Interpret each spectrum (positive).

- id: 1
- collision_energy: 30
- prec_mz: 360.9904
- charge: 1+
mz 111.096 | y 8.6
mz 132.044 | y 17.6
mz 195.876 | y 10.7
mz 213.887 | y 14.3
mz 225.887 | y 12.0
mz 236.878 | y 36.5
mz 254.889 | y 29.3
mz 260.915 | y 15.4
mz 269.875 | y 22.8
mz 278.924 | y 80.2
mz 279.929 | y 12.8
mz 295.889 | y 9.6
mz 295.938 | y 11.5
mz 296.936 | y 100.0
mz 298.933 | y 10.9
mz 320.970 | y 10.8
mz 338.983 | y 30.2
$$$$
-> Likely inorganic or metal-containing ion. RT = 751 s

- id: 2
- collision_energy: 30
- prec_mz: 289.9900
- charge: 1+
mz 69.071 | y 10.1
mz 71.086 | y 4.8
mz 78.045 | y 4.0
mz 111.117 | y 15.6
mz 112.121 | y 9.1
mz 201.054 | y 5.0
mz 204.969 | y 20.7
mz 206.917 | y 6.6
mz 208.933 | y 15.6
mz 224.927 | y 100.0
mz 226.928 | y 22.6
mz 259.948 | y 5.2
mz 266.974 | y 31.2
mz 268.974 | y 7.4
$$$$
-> Likely inorganic or metal-containing ion. RT = 751 s

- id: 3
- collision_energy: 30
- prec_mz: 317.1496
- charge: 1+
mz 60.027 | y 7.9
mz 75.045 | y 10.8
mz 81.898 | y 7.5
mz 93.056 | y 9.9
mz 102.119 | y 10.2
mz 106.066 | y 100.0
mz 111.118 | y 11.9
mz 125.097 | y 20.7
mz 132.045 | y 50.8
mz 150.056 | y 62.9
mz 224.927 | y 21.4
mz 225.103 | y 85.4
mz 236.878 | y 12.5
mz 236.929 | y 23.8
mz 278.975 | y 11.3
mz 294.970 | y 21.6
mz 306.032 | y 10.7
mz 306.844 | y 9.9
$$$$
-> Formula candidates: C17H21N2O4+ (44% of fragment height). If right, neutral C17H20N2O4, [M+H]+. If C17H21N2O4+: fragments: 225.103 C14H13N2O+, 150.056 C8H8NO2+, 132.045 C8H6NO+, 125.097 C8H13O+, 111.118 C8H15+, 106.066 C7H8N+, 93.056 C3H9O3+, 75.045 C3H7O2+. RT = 751 s

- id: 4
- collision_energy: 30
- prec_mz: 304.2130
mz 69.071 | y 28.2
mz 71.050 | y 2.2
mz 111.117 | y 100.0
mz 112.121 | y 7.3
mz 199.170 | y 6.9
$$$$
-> No annotation. The spectrum may be mixed. RT = 753 s

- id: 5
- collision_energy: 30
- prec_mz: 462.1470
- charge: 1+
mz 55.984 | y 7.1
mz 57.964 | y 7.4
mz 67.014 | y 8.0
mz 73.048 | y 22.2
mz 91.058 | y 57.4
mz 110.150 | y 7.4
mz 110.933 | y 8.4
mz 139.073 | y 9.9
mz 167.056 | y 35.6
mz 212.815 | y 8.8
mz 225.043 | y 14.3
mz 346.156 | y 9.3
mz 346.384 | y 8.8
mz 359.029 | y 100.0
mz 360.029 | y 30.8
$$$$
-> Likely siloxane background ion. RT = 754 s

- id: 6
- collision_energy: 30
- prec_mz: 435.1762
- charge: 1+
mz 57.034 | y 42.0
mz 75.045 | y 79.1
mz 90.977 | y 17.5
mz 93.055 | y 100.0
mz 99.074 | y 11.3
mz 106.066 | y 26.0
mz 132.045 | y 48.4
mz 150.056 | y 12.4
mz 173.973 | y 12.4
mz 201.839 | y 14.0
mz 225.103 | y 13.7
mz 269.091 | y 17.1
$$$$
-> Best ion formula, uncertain: C21H27N2O8+. RT = 764 s.
Ranked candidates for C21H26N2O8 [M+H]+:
- O=C(Nc1ccc(Cc2ccc(NC(=O)OCC(O)CO)cc2)cc1)OCC(O)CO (in silico): 18%
- something else: 82%
Fragment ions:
- m/z 57.034 C3H5O+
- m/z 75.045 C3H7O2+
- m/z 93.055 C3H9O3+
- m/z 106.066 C7H8N+
- m/z 132.045 C8H6NO+
- m/z 150.056 C8H8NO2+
- m/z 225.103 C14H13N2O+
- m/z 269.091 C12H15NO6+•

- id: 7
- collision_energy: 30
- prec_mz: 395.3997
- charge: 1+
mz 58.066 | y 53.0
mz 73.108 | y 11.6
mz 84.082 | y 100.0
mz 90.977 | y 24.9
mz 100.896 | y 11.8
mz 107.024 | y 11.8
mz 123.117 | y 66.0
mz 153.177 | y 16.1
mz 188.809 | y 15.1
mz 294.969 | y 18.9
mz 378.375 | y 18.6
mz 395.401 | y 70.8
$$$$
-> [M+H]+ of C25H50N2O; probably N-(2,2,6,6-tetramethylpiperidin-4-yl)hexadecanamide, CCCCCCCCCCCCCCCC(=O)NC1CC(C)(C)NC(C)(C)C1 or a near isomer. RT = 769 s.
Ranked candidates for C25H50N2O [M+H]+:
- N-(2,2,6,6-tetramethylpiperidin-4-yl)hexadecanamide, CCCCCCCCCCCCCCCC(=O)NC1CC(C)(C)NC(C)(C)C1: 71%
- something else: 29%
Fragment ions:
- m/z 58.066 C3H8N+
- m/z 84.082 C5H10N+
- m/z 123.117 C9H15+
- m/z 378.375 C25H48NO+ (loss of NH3)
- m/z 395.401 precursor

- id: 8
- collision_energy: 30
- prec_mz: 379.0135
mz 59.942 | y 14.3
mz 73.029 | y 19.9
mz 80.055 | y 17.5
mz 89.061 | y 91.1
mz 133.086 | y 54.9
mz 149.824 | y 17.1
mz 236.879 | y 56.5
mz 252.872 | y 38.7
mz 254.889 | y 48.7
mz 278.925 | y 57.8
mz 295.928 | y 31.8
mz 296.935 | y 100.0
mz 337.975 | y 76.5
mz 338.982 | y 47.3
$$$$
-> Likely inorganic or metal-containing ion. RT = 771 s

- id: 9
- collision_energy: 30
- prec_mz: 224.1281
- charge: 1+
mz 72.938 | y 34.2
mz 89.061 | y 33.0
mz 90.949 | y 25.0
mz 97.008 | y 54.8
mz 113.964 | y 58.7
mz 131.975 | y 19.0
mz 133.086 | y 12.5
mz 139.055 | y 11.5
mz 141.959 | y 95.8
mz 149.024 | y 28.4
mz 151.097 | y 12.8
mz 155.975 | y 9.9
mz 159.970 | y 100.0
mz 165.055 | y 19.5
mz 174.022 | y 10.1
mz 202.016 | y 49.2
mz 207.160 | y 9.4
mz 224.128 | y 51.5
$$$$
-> Best ion formula, uncertain: C12H18NO3+. The call may need more than this one scan. Some main peaks are unassigned, so the spectrum may be mixed. RT = 773 s

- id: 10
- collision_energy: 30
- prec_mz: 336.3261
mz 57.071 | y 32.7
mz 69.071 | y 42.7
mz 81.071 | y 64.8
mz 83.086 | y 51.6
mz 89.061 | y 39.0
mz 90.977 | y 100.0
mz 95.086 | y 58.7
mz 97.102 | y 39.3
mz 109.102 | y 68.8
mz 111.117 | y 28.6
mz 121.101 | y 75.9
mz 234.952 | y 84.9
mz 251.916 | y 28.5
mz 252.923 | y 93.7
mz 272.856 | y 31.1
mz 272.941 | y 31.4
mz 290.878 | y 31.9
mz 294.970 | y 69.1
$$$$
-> Best ion formula, uncertain: C22H42NO+. Some main peaks are unassigned, so the spectrum may be mixed. RT = 781 s

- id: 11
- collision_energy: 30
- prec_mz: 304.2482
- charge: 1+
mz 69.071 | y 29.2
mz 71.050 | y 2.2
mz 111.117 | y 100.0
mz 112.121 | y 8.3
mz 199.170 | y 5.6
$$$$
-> [M+NH4]+ of C16H30O4, probably 2,2,4-Trimethyl-1,3-pentadienol diisobutyrate, CC(C)C(=O)OCC(C)(C)C(OC(=O)C(C)C)C(C)C. RT = 784 s.
Ranked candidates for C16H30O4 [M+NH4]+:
- 2,2,4-Trimethyl-1,3-pentadienol diisobutyrate, CC(C)C(=O)OCC(C)(C)C(OC(=O)C(C)C)C(C)C: 87%
- (3-butanoyloxy-2,2,4-trimethylpentyl) butanoate, CCCC(=O)OCC(C)(C)C(OC(=O)CCC)C(C)C: 4%
- something else: 9%
Fragment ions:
- m/z 69.071 C5H9+
- m/z 111.117 C8H15+
- m/z 199.170 C12H23O2+

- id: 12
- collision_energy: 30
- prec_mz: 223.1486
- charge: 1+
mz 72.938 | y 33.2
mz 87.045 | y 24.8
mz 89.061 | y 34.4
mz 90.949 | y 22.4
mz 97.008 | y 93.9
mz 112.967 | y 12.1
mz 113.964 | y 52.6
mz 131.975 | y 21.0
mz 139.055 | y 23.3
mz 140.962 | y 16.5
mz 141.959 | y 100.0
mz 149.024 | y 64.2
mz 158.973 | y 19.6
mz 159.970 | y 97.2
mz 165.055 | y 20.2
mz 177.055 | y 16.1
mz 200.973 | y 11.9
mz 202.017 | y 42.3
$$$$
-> No annotation. RT = 784 s

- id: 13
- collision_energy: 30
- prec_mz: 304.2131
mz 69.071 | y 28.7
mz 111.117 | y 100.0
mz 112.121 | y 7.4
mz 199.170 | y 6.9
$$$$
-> No confident match or formula. The spectrum may be mixed. RT = 785 s

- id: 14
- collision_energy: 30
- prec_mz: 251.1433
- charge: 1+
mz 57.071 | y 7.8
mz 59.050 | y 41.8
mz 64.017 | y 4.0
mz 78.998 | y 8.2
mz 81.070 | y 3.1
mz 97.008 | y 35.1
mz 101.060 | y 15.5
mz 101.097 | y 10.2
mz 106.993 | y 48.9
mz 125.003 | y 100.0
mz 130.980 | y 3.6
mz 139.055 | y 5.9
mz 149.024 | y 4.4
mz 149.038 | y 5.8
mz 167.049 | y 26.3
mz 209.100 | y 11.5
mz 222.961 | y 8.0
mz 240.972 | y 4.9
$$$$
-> Unknown. The spectrum may be mixed. RT = 789 s

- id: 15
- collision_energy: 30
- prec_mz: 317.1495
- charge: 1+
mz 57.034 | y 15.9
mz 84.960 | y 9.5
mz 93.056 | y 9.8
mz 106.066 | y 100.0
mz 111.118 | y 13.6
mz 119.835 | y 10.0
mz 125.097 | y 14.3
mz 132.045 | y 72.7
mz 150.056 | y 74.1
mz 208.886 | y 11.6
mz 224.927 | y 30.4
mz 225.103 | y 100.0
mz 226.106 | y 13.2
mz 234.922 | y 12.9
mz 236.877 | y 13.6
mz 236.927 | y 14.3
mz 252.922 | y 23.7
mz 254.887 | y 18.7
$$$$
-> Formula candidates: C17H21N2O4+ (45% of fragment height). If right, neutral C17H20N2O4, [M+H]+. If C17H21N2O4+: assigned ions: 225.103 C14H13N2O+, 150.056 C8H8NO2+, 132.045 C8H6NO+, 125.097 C8H13O+, 111.118 C8H15+, 106.066 C7H8N+, 93.056 C3H9O3+, 57.034 C3H5O+. RT = 792 s

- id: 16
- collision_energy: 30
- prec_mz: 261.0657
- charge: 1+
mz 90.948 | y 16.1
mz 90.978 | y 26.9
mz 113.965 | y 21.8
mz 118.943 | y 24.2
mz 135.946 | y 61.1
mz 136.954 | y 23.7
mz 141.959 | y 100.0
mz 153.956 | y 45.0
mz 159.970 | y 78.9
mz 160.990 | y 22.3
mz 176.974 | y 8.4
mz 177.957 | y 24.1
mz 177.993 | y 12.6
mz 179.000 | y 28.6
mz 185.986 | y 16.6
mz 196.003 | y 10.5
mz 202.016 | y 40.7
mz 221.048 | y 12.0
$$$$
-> Likely iron adduct ion: FeC9H19NO4+. RT = 796 s

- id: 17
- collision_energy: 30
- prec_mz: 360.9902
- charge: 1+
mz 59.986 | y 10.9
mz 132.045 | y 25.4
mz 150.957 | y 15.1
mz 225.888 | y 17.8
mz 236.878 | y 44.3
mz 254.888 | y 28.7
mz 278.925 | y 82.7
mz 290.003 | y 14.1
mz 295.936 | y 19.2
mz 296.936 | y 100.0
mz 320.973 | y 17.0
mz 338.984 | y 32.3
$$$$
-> Likely inorganic or metal-containing ion. RT = 798 s

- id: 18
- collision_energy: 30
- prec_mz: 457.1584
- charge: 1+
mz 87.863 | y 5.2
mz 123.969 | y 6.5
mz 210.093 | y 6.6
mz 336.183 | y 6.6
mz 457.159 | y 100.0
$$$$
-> The ion is C21H26N2NaO8+. Another ion of the same compound would help confirm this. RT = 800 s

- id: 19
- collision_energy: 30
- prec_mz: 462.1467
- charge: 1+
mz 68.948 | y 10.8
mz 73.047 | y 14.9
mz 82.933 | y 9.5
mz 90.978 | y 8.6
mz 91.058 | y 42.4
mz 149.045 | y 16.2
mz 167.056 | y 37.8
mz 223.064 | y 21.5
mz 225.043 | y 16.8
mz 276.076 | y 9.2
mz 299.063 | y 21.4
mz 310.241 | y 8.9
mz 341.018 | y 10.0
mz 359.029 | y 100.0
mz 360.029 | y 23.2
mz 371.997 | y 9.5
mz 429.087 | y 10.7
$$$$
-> Likely siloxane background ion. RT = 804 s

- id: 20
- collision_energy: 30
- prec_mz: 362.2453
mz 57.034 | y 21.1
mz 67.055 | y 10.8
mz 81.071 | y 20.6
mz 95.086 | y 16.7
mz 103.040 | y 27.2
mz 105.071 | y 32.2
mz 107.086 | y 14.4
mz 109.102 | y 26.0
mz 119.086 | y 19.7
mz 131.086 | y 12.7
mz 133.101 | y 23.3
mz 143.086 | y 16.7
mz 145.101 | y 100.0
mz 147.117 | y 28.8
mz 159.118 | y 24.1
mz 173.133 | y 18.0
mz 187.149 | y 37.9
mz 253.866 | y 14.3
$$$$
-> Formula candidates: C18H37NO4P+ (84% of fragment height). RT = 804 s

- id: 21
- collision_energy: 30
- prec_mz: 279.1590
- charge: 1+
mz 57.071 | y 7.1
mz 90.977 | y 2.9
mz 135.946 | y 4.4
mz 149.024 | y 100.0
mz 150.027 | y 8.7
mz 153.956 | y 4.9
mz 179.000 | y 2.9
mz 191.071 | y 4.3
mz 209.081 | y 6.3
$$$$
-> Ion C16H23O4+, likely [M+H]+ of C16H22O4; structure open. A better scan would help confirm this. RT = 809 s.
Ranked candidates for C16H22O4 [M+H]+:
- Dibutyl phthalate, CCCCOC(=O)c1ccccc1C(=O)OCCCC: 30%
- Diisobutyl phthalate, CC(C)COC(=O)c1ccccc1C(=O)OCC(C)C: 8%
- something else: 62%
Fragment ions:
- m/z 57.071 C4H9+
- m/z 149.024 C8H5O3+
- m/z 191.071 C11H11O3+ (loss of C5H12O)
- m/z 209.081 C11H13O4+ (loss of C5H10)

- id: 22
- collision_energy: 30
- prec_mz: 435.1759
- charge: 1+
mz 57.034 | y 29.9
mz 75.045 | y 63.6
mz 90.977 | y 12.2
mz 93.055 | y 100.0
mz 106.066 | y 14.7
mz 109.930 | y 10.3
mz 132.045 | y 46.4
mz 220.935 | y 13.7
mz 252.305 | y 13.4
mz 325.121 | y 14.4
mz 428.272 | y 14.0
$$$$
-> Best ion formula, uncertain: C21H27N2O8+. RT = 814 s.
Ranked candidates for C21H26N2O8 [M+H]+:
- O=C(Nc1ccc(Cc2ccc(NC(=O)OCC(O)CO)cc2)cc1)OCC(O)CO (in silico): 18%
- something else: 82%
Fragment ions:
- m/z 57.034 C3H5O+
- m/z 75.045 C3H7O2+
- m/z 93.055 C3H9O3+
- m/z 106.066 C7H8N+
- m/z 132.045 C8H6NO+

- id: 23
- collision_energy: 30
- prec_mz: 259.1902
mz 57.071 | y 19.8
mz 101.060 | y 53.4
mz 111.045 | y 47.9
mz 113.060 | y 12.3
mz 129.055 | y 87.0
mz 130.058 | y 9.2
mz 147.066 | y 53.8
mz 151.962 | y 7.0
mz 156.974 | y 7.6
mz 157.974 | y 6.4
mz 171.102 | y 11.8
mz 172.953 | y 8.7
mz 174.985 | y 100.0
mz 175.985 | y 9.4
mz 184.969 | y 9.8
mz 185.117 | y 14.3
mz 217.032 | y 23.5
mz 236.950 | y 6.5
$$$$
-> Tentatively dibutyladipate, CCCCOC(=O)CCCCC(=O)OCCCC (C14H26O4, [M+H]+). The spectrum may be mixed. RT = 815 s.
Ranked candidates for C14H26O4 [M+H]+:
- dibutyladipate, CCCCOC(=O)CCCCC(=O)OCCCC: 54%
- Diisobutyl adipate, CC(C)COC(=O)CCCCC(=O)OCC(C)C: 19%
- something else: 27%
Fragment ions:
- m/z 57.071 C4H9+
- m/z 101.060 C5H9O2+
- m/z 111.045 C6H7O2+
- m/z 113.060 C6H9O2+
- m/z 129.055 C6H9O3+
- m/z 147.066 C6H11O4+
- m/z 171.102 C9H15O3+ (loss of C5H12O)
- m/z 185.117 C10H17O3+ (loss of C4H10O)

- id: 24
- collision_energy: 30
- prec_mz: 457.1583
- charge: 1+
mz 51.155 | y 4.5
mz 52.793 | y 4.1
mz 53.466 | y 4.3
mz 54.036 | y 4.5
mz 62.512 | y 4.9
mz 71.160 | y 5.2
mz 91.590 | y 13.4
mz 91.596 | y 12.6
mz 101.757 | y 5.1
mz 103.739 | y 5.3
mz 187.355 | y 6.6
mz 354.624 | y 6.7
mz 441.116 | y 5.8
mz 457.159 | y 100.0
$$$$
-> The ion is C21H26N2NaO8+. Another ion of the same compound would help confirm this. RT = 818 s

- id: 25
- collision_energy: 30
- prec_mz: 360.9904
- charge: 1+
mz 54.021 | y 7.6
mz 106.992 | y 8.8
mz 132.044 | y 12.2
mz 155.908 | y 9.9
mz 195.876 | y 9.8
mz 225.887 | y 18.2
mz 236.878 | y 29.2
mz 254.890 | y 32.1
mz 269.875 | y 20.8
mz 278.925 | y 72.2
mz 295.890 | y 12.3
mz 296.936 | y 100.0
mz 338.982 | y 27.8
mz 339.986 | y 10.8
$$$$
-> Likely inorganic or metal-containing ion. RT = 818 s

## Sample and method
Organism listed for the study: Reticulitermes speratus
Instrument: Q Exactive
Run details: tissue: Soldier midgut content; isolate: SMC_MT552; organism: Reticulitermes speratus
